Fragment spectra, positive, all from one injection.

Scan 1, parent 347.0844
| 211.0867 | 999 | <C13H11N2O+>
| 347.0857 | 946 | <C20H15N2O2S+ precursor>
| 200.0531 | 904 | <C12H10NS+>
| 183.0916 | 776 | <C12H11N2+>
| 319.0904 | 687 | <C19H15N2OS+ (loss of CO)>
| 228.0475 | 684 | <C13H10NOS+>
| 329.0742 | 421 | <C20H13N2OS+ (loss of H2O)>
| 137.0063 | 378 | <C7H5OS+>
| 167.0736 | 344 | <C12H9N+•>
| 285.1031 | 309 | <C19H13N2O+ (loss of CH2OS)>
| 313.0954 | 260 |
| 120.0443 | 213 | <C7H6NO+>
| 118.0656 | 209 | <C8H8N+>
| 230.0281 | 183 | <C12H8NO2S+>
| 212.0906 | 155 |
| 314.0492 | 152 |
| 320.0918 | 142 |
| 225.0475 | 128 | <C13H9N2S+>
| 286.1071 | 124 |
| 195.0680 | 121 | <C13H9NO+•>
| 286.0518 | 113 |
| 253.0452 | 101 |
Likely formula C20H14N2O2S ([M+H]+, ion C20H15N2O2S+). Estimated probability 0.88. Elutes at 22.3 min.

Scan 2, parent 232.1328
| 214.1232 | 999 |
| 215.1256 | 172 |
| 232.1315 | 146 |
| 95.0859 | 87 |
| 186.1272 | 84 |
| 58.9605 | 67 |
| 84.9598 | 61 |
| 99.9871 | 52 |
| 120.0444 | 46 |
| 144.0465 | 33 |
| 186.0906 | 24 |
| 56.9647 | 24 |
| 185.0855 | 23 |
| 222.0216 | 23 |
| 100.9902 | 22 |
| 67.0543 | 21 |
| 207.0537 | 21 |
Neutral losses: H2O to 214.1232. Formula candidates: C14H18NO2+ (41% of fragment height). The first would be C14H17NO2 as [M+H]+. Assuming C14H18NO2+: fragment formulas: 214.1232 C14H16NO+, 186.1272 C13H16N+, 120.0444 C7H6NO+, 95.0859 C7H11+. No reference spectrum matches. Elutes at 22.1 min.

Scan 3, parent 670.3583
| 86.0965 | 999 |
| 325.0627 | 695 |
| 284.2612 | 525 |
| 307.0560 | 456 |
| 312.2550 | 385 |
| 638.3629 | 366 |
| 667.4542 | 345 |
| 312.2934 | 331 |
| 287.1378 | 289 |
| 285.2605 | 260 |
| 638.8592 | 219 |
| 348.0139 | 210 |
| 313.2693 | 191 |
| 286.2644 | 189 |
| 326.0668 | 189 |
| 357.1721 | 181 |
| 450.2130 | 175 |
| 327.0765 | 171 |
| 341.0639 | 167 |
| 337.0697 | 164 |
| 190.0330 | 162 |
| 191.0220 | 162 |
Low-mass fragments fit 86.0965 C5H12N+. Commonly read as 86.0965 (leucine or isoleucine immonium), though other structures fit. No formula scored well. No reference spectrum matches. Elutes at 22.3 min.

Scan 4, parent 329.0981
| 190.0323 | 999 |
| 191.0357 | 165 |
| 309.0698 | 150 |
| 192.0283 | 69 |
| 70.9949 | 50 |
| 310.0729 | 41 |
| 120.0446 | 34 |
Formula candidates: C14H21N2O3S2+ (59% of fragment height). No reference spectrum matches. Elutes at 22.1 min.

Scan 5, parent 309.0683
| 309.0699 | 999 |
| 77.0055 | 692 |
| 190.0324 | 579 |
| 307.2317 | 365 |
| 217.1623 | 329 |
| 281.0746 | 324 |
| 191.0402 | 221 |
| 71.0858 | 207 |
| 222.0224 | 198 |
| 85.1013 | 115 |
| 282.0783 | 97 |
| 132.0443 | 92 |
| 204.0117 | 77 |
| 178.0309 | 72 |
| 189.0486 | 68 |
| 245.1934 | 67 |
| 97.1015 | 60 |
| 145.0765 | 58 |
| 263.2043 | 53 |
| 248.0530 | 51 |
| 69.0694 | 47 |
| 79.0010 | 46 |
Neutral losses: CO to 281.0746. Low-mass fragments fit 145.0765 C9H9N2+, 97.1015 C7H13+, 85.1013 C6H13+, 71.0858 C5H11+, 69.0694 C5H9+. No formula scored well. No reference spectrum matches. Elutes at 22.0 min.

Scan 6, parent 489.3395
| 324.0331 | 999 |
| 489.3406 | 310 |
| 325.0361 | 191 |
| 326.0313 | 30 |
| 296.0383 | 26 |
Composition C24H50NaO8+; not identified further. Another ion of the same compound would help confirm this. Much of the strong signal is not assigned to this ion. Elutes at 22.1 min.

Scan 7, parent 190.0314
| 70.9950 | 999 | <C3H3S+>
| 120.0450 | 336 | <C7H6NO+ (loss of C3H2S)>
| 190.0322 | 111 | <C10H8NOS+ precursor>
| 72.9909 | 40 |
| 71.9983 | 39 |
| 121.0477 | 28 |
| 163.0215 | 24 |
| 92.0496 | 20 |
Best ion formula, uncertain: C10H8NOS+. Estimated probability 0.84. Elutes at 22.0 min.

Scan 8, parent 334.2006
| 120.0446 | 999 | <C7H6NO+>
| 138.0554 | 184 | <C7H8NO2+>
| 95.0856 | 138 | <C7H11+>
| 81.0699 | 98 | <C6H9+>
| 121.0474 | 80 |
| 109.1007 | 59 | <C8H13+>
| 119.0854 | 59 | <C9H11+>
| 190.0324 | 58 |
| 146.0231 | 52 |
| 67.0545 | 48 | <C5H7+>
| 105.0698 | 46 | <C8H9+>
| 298.1812 | 42 | <C19H24NO2+ (loss of 2 H2O)>
| 241.0981 | 42 |
| 133.1019 | 39 |
| 91.0548 | 36 |
| 161.1318 | 36 |
| 89.0605 | 32 |
| 186.0574 | 30 |
| 93.0704 | 30 |
| 314.0923 | 29 |
| 202.0863 | 28 |
| 313.2054 | 28 |
Likely formula C19H27NO4 ([M+H]+, ion C19H28NO4+). Estimated probability 0.89. Elutes at 22.3 min.

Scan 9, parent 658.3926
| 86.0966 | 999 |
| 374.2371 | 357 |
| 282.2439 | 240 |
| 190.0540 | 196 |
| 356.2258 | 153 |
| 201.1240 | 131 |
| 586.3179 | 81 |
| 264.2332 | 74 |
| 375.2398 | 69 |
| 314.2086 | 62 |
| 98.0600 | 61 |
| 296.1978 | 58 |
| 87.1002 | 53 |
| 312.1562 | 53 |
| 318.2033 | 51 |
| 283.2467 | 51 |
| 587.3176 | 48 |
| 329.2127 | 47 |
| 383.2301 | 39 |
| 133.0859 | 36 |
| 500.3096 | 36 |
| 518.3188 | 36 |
Low-mass fragments fit 98.0600 C5H8NO+, 86.0966 C5H12N+. Commonly read as 86.0966 (leucine or isoleucine immonium), though other structures fit. No formula scored well. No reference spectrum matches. Elutes at 21.7 min.

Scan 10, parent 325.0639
| 307.0543 | 999 | <C17H11N2O2S+ (loss of H2O)>
| 190.0324 | 700 | <C10H8NOS+>
| 308.0576 | 169 |
| 309.0689 | 132 |
| 191.0381 | 128 |
| 146.0274 | 125 |
| 120.0445 | 117 | <C7H6NO+>
| 263.0824 | 75 | <C16H11N2O2+ (loss of CH2OS)>
| 192.0466 | 62 |
| 172.0426 | 58 |
| 309.0529 | 55 |
| 222.0228 | 52 | <C10H8NO3S+>
| 204.0122 | 43 | <C10H6NO2S+>
| 310.0731 | 40 |
| 294.0585 | 40 |
| 279.0593 | 33 |
| 178.0322 | 33 |
| 130.0288 | 27 |
| 204.9783 | 26 |
| 281.0738 | 26 |
| 188.0157 | 25 |
| 128.0527 | 22 |
Likely formula C17H12N2O3S ([M+H]+, ion C17H13N2O3S+). Estimated probability 0.73. Elutes at 22.5 min.
Ranked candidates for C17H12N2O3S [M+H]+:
  O=C(O)c1ccccc1N=Cc1csc(-c2ccccc2O)n1 (in silico), p=0.12
  other, p=0.88

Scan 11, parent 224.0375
| 178.0321 | 999 | <C9H8NOS+ (loss of CH2O2)>
| 120.0446 | 900 | <C7H6NO+>
| 84.9599 | 562 |
| 224.0378 | 252 | <C10H10NO3S+ precursor>
| 97.9695 | 191 | <C3NOS+>
| 101.9505 | 162 |
| 143.9965 | 161 |
| 207.0919 | 133 |
| 86.9895 | 128 | <C3H3OS+>
| 105.0014 | 122 | <C3H5O2S+>
| 58.9952 | 94 | <C2H3S+>
| 71.0873 | 89 |
| 217.0576 | 79 |
| 117.9807 | 75 |
| 111.0796 | 70 |
| 69.0701 | 64 |
| 113.9641 | 62 | <C3NO2S+>
| 121.0492 | 54 |
| 142.9752 | 54 |
| 141.0227 | 51 |
| 136.9559 | 50 |
| 149.0104 | 49 |
Best ion formula, uncertain: C10H10NO3S+. The call may need more than this one scan. Estimated probability 0.83. Elutes at 21.7 min.
Ranked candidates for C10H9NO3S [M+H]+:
  Dihydroaeruginoic acid, O=C(O)C1CSC(c2ccccc2O)=N1, p=0.44
  O=C(O)C1CSC(c2ccc(O)cc2)=N1, p=0.03
  other, p=0.53

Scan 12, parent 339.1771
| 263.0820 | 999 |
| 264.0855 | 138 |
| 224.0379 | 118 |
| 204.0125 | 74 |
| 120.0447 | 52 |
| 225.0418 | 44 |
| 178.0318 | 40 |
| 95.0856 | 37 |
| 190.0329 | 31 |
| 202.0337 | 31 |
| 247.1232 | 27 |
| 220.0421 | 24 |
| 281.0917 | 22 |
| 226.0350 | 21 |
Best ion formula, uncertain: C16H28NaO6+. A better scan would help confirm this. Much of the strong signal is not assigned to this ion. Elutes at 22.0 min.

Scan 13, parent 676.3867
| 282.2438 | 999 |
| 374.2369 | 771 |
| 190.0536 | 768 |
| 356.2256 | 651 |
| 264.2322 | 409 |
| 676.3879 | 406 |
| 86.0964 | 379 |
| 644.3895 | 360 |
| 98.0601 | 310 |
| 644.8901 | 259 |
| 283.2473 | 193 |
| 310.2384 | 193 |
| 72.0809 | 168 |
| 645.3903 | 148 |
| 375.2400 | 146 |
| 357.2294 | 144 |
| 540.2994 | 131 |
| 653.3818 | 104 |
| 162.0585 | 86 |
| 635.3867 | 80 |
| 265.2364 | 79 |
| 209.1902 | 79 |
Low-mass fragments fit 98.0601 C5H8NO+, 86.0964 C5H12N+, 72.0809 C4H10N+. Commonly read as 86.0964 (leucine or isoleucine immonium), though other structures fit. No formula scored well. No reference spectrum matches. Elutes at 22.5 min.

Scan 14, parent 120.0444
| 92.0495 | 999 | <C6H6N+ (loss of CO)>
| 65.0385 | 803 | <C5H5+ (loss of C2HNO)>
| 120.0444 | 142 | <C7H6NO+ precursor>
| 93.0527 | 70 |
| 110.0599 | 54 |
| 78.9844 | 34 |
| 72.0812 | 32 |
| 66.0418 | 26 |
[M+H-H2O]+ of C7H7NO2; probably 2-Aminobenzoic acid, Nc1ccccc1C(=O)O or a near isomer. Estimated probability 0.75. Elutes at 22.0 min.
Ranked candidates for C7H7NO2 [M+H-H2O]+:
  2-Aminobenzoic acid, Nc1ccccc1C(=O)O, p=0.47
  other, p=0.53

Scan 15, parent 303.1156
| 221.0384 | 999 | <C10H9N2O2S+ (loss of C6H10)>
| 203.0277 | 216 | <C10H7N2OS+>
| 222.0416 | 134 |
| 204.0339 | 54 |
| 223.0346 | 43 |
| 303.1164 | 36 | <C16H19N2O2S+ precursor>
| 83.0857 | 25 |
Best ion formula, uncertain: C16H19N2O2S+. Estimated probability 0.50. Elutes at 22.0 min.

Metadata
Species: Pseudomonas protegens
Instrument: maXis
Preparation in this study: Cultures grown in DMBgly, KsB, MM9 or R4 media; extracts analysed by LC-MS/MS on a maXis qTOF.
Strain: Pf5
Medium: DMBgly
Study: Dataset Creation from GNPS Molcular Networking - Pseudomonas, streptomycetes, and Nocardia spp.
